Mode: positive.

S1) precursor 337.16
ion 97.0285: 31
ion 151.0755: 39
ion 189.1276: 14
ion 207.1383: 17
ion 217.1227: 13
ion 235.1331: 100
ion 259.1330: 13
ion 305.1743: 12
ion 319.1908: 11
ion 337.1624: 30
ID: Reads as calcium adduct ion (CaC13H31NO4S+). Observed at 7.8 min.

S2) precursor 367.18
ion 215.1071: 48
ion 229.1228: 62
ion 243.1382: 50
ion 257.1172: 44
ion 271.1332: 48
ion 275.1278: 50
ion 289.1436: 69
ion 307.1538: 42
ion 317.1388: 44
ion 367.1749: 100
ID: Reads as calcium adduct ion (CaC18H31O5+). Observed at 7.7 min.

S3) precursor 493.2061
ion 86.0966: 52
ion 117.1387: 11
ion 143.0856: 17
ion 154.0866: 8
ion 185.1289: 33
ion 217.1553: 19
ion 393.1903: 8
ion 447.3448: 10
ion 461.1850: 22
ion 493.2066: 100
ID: Fragments with one fitting formula: 154.0866 C8H12NO2+, 143.0856 C11H11+, 117.1387 C6H17N2+, 86.0966 C5H12N+. Often a marker: 86.0966 (leucine or isoleucine immonium); isomers are possible. Formula: undetermined. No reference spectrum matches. Observed at 7.6 min.

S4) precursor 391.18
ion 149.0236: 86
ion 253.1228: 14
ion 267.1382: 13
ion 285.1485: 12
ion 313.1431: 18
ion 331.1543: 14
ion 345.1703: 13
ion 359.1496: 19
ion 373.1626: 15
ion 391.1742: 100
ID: Formula: undetermined. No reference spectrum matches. Observed at 7.6 min.

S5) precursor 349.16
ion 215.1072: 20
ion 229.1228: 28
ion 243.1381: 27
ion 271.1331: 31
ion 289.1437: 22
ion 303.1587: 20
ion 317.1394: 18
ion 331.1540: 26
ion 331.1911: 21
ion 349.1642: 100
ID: Reads as calcium adduct ion (CaC14H31NO4S+). Observed at 7.6 min.

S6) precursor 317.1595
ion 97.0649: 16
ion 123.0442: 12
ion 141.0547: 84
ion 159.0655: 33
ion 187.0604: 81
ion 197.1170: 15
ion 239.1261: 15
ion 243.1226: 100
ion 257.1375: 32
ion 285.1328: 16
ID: Fragments with one fitting formula: 141.0547 C7H9O3+, 123.0442 C7H7O2+, 97.0649 C6H9O+. Formula: undetermined. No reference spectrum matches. Observed at 7.7 min.

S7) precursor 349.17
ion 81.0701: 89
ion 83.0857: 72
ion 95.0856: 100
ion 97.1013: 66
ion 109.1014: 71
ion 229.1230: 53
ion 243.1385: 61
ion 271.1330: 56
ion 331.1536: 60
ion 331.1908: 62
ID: Fragments with one fitting formula: 109.1014 C8H13+, 97.1013 C7H13+, 95.0856 C7H11+, 83.0857 C6H11+, 81.0701 C6H9+. Formula: undetermined. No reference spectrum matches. Observed at 7.8 min.

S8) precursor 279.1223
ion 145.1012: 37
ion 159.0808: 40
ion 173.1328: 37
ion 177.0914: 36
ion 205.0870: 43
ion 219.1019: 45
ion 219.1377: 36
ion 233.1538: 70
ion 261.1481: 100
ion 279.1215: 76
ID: Fragments with one fitting formula: 173.1328 C13H17+. Formula: undetermined. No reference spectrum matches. Observed at 7.8 min.

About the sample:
Source given for the study: environmental samples
Instrument: Q Exactive
Preparation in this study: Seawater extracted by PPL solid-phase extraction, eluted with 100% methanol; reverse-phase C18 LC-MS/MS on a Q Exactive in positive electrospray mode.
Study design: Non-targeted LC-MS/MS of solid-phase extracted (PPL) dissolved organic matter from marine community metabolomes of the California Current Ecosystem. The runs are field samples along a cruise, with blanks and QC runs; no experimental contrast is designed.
Latitude and longitude as deposited: 34.85 N, 121.44 W
Material: seawater dissolved organic matter
Extract: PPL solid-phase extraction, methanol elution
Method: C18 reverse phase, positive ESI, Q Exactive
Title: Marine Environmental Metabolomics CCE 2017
